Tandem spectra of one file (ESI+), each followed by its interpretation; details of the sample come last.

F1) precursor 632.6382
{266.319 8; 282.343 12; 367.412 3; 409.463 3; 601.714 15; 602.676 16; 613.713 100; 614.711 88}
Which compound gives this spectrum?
Likely inorganic or metal-containing ion. tR 1478 s.

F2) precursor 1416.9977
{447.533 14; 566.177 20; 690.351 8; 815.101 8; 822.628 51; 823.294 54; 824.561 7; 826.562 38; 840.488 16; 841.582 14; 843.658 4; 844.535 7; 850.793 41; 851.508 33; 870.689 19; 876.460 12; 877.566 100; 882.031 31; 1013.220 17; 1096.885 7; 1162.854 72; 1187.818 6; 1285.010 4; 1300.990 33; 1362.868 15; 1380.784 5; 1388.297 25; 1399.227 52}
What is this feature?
Best ion formula, uncertain: C77H144NO17P2+. Much of the strong signal is not assigned to this ion. tR 1484 s.

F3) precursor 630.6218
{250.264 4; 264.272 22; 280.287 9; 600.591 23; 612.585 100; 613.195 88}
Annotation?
Best ion formula, uncertain: C42H80NO2+. A better scan would help confirm this. Much of the strong signal is not assigned to this ion. tR 1486 s.

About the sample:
Organism or sample type: Homo sapiens
Instrument: LTQ Orbitrap Velos
Study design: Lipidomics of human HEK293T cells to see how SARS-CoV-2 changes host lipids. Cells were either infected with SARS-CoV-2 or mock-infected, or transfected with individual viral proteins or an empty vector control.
Sample metadata: treatment: viral protein NSP5 plasmid; time: 48 h; material: cells; strain: HEK293T
Project: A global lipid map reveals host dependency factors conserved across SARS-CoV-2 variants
